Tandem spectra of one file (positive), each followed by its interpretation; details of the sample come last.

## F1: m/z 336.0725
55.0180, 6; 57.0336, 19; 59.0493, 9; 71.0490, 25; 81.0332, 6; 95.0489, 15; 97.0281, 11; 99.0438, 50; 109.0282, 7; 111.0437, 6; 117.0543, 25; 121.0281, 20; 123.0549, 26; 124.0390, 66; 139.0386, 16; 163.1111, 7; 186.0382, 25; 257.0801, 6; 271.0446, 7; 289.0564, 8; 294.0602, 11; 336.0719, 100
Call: Tentatively 5'-Deoxy-5'-(methylsulfinyl)adenosine, C[S+]([O-])CC1OC(n2cnc3c(N)ncnc32)C(O)C1O (C11H15N5O4S, [M+Na]+). Class: 5'-deoxyribonucleosides. Another ion of the same compound would help confirm this. It comes off at 0.4 min.
Assigned peaks: 55.0180 C3H3O+ | 57.0336 C3H5O+ | 59.0493 C3H7O+ | 71.0490 C4H7O+ | 81.0332 C5H5O+ | 95.0489 C6H7O+ | 97.0281 C5H5O2+ | 99.0438 C5H7O2+ | 109.0282 C6H5O2+ | 111.0437 C6H7O2+ | 117.0543 C5H9O3+ | 121.0281 C7H5O2+ | 123.0549 C6H7N2O+ | 124.0390 C6H6NO2+ | 139.0386 C7H7O3+ | 186.0382 C6H5N5NaO+ | 336.0719 precursor

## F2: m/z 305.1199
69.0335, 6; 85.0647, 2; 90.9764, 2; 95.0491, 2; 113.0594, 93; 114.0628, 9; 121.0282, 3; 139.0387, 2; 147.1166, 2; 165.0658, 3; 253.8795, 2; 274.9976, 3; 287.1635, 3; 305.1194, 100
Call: Best ion formula, uncertain: C11H22NaO8+. Another ion of the same compound would help confirm this. It comes off at 0.5 min.
Assigned peaks: 69.0335 C4H5O+ | 113.0594 C6H9O2+ | 305.1194 precursor

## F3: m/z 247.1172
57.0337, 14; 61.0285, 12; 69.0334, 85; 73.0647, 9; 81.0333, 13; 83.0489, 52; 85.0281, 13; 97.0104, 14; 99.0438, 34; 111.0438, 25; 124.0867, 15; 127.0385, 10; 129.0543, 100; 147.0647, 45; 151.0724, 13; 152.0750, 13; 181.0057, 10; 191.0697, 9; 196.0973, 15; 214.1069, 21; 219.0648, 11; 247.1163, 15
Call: Best ion formula, uncertain: C11H19O6+. It comes off at 0.5 min.
Assigned peaks: 57.0337 C3H5O+ | 61.0285 C2H5O2+ | 69.0334 C4H5O+ | 73.0647 C4H9O+ | 81.0333 C5H5O+ | 83.0489 C5H7O+ | 85.0281 C4H5O2+ | 99.0438 C5H7O2+ | 111.0438 C6H7O2+ | 127.0385 C6H7O3+ | 129.0543 C6H9O3+ | 147.0647 C6H11O4+ | 247.1163 precursor
Candidates for C11H20O7 [M+H-H2O]+, with the chance of each: 2,3,4,5,6-pentahydroxyhexyl 2-methylbut-2-enoate, CC=C(C)C(=O)OCC(O)C(O)C(O)C(O)CO 0.16 | none of these 0.84

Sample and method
Organism or sample type: Alternaria
MS platform: Q Exactive
Study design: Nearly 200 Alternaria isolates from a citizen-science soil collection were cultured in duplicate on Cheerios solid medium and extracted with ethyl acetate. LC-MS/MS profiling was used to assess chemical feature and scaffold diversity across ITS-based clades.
Time: 3 weeks
Extract: ethyl acetate
Method: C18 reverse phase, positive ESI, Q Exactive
Material: fungal culture extract
Dataset: Chemical and Genetic Fungal Diversity
